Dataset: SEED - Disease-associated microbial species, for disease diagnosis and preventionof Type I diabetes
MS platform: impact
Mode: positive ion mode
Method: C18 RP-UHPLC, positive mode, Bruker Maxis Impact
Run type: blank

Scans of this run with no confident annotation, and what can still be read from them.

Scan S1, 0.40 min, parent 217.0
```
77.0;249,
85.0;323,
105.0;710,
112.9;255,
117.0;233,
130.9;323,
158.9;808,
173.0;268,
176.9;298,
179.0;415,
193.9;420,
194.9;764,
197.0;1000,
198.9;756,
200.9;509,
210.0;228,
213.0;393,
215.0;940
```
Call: Likely inorganic or metal-containing ion. This scan alone may not settle the call. (p = 0.63)

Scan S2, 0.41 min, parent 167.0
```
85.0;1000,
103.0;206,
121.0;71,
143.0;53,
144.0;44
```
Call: Likely inorganic or metal-containing ion. This scan alone may not settle the call. (p = 0.59)

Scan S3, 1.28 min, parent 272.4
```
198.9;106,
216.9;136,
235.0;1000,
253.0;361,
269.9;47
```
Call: Likely inorganic or metal-containing ion. This scan alone may not settle the call. (p = 0.66)

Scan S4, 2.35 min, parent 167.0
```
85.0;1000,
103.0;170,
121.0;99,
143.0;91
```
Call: Likely inorganic or metal-containing ion. This scan alone may not settle the call. (p = 0.66)

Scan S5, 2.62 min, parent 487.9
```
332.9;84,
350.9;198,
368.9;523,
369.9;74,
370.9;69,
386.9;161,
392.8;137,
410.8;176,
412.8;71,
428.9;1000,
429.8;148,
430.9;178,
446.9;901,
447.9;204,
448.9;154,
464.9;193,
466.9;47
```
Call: Likely inorganic or metal-containing ion. This scan alone may not settle the call. (p = 0.73)

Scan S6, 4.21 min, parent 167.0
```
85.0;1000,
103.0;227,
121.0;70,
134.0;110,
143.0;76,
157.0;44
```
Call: Likely inorganic or metal-containing ion. This scan alone may not settle the call. (p = 0.66)

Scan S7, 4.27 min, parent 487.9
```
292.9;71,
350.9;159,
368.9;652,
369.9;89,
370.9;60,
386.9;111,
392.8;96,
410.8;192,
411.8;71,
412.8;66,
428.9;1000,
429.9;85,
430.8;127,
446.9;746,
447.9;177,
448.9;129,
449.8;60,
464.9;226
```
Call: Likely inorganic or metal-containing ion. This scan alone may not settle the call. (p = 0.52)

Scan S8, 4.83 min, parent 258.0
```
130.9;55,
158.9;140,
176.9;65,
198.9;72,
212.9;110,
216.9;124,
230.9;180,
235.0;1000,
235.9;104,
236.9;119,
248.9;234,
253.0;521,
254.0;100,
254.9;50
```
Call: Likely inorganic or metal-containing ion. This scan alone may not settle the call. (p = 0.71)

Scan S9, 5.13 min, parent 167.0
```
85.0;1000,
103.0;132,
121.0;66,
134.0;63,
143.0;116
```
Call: Likely inorganic or metal-containing ion. This scan alone may not settle the call. (p = 0.52)
